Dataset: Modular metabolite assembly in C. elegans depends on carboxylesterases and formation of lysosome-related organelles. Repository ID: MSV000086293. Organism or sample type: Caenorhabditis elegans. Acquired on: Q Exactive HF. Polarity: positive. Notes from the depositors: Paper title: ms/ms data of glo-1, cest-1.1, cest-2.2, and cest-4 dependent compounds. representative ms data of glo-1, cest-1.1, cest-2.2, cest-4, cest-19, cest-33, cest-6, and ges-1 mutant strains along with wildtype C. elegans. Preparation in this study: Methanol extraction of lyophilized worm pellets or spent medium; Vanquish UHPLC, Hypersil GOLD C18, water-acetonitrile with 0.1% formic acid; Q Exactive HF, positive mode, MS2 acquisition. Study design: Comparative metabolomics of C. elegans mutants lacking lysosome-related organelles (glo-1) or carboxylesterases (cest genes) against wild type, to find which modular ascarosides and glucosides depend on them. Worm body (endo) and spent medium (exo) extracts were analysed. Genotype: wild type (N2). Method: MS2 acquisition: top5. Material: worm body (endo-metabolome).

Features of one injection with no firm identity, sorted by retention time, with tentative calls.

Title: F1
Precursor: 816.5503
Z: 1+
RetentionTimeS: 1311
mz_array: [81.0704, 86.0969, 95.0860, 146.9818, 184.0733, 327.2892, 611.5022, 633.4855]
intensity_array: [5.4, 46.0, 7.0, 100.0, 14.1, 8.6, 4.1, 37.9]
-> Likely formula C45H80NO8P ([M+Na]+, ion C45H80NNaO8P+). Class: Glycerophospholipids.

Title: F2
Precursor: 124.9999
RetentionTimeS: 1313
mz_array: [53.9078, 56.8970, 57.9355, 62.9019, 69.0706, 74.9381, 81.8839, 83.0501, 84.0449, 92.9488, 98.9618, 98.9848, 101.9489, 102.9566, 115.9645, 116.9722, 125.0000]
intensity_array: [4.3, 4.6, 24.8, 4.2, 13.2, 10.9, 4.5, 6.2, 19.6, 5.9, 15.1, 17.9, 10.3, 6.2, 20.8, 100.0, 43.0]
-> Composition C2H6O4P+; not identified further. Possibly formed in the source. Much of the strong signal is not assigned to this ion.

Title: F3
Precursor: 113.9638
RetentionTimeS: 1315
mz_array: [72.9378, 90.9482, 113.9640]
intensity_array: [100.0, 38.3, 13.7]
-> Probably not a sample metabolite as such: iron adduct ion, FeC2H4NO+.

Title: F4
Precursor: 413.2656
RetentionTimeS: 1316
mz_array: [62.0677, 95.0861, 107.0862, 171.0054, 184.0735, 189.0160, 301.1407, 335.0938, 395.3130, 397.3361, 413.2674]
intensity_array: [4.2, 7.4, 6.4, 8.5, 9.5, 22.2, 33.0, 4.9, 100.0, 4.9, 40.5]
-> Composition C24H38NaO4+; not identified further. Much of the strong signal is not assigned to this ion.

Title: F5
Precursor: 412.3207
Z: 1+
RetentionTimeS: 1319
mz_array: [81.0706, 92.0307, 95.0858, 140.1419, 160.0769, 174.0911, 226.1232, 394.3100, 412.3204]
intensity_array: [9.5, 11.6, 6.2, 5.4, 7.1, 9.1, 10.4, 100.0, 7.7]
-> Composition C27H42NO2+; not identified further.

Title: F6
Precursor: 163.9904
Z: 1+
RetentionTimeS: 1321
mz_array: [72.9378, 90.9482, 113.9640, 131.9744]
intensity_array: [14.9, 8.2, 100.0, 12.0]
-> Likely inorganic or metal-containing ion.

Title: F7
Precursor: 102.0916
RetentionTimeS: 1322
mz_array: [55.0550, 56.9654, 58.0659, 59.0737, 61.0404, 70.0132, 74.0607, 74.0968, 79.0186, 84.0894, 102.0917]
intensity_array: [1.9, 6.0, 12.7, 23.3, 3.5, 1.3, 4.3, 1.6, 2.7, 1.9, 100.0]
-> Formula candidates: C5H12NO+ (score 0.23, explains 54%). Losses from the precursor: C2H4 to 74.0607. By mass alone: 74.0968 C4H12N+, 74.0607 C3H8NO+, 58.0659 C3H8N+.

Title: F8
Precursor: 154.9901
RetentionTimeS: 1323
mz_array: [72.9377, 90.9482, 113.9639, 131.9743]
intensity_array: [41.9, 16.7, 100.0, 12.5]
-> Likely inorganic or metal-containing ion.

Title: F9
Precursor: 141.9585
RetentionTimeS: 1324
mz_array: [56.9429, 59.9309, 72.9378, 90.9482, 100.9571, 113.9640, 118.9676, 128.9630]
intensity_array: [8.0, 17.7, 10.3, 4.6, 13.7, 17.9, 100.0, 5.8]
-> Likely inorganic or metal-containing ion.

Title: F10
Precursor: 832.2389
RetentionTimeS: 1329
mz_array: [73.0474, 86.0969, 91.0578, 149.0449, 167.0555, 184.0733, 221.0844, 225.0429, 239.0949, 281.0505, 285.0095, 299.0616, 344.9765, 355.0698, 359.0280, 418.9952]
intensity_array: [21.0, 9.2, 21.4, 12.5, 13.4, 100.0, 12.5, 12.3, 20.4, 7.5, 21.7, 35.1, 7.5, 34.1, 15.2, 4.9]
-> Likely siloxane background ion.

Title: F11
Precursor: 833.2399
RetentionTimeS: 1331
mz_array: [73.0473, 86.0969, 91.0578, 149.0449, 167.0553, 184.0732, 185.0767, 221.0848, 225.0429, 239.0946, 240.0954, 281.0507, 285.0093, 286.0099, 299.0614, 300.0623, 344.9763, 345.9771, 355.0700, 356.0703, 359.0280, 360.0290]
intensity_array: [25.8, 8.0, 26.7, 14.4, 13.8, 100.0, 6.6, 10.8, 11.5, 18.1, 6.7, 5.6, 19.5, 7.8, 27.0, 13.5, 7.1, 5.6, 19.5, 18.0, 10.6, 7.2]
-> By mass alone: 149.0449 C5H9O5+, 86.0969 C5H12N+.

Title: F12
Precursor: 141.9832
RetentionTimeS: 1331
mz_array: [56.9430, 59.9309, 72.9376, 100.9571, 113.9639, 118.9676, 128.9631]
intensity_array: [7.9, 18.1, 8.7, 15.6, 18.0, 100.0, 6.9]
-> Likely inorganic or metal-containing ion.

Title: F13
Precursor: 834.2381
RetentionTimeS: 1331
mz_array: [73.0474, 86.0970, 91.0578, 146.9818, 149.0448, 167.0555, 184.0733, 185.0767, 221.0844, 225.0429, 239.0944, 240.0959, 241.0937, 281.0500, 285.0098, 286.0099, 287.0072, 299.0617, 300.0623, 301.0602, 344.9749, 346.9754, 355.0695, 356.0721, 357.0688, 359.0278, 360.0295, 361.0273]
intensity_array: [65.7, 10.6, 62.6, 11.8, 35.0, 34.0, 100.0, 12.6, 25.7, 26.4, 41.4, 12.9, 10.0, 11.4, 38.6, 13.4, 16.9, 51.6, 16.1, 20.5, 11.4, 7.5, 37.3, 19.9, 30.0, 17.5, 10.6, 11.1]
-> By mass alone: 149.0448 C5H9O5+, 86.0970 C5H12N+.

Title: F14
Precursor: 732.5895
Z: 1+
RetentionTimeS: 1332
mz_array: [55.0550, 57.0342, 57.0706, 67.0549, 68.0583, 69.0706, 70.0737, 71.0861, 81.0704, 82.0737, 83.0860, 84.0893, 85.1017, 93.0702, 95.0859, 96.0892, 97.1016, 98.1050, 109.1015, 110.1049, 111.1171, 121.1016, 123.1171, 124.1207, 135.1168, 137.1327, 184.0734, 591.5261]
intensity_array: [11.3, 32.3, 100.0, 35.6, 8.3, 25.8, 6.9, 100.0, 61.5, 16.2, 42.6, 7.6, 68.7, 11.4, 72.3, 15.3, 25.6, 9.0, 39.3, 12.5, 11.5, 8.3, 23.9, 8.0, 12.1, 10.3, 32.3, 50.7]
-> Tentative composition C41H83NO7P+.

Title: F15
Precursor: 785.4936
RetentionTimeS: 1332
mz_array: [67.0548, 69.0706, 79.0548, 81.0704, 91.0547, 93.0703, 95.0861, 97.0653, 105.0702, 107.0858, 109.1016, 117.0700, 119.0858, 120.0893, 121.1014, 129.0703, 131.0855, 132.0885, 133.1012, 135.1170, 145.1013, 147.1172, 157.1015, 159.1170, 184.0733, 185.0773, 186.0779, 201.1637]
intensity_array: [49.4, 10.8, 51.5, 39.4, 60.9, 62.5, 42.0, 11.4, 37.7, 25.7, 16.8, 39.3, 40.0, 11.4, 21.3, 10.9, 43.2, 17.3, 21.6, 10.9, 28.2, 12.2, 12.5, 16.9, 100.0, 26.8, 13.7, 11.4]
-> Probably PE 40:10, C45H70NO8P, as [M+H]+. What was isolated is the M+1 isotope of that ion.

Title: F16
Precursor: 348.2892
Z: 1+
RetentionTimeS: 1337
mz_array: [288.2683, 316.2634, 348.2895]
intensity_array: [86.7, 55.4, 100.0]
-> Composition C22H38NO2+; not identified further.

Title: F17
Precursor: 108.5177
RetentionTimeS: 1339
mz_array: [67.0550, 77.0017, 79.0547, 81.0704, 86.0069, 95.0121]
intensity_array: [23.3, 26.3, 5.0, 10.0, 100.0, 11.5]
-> Unassigned.

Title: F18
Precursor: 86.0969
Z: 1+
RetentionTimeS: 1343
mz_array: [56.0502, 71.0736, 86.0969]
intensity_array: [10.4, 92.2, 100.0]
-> Tentative composition C5H12N+.
Structure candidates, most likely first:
  n,n,n-trimethylethenaminium, C=C[N+](C)(C)C as [M]+ 0.17
  diethyl(methanidylidene)azanium, [CH-]=[N+](CC)CC as [M+H]+ 0.07
  N-ethenyl-N-methylethanamine, C=CN(C)CC as [M+H]+ 0.03
  not listed 0.73

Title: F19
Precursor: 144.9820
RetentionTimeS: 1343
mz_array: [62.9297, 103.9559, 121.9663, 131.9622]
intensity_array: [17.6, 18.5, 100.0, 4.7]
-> Likely inorganic or metal-containing ion.
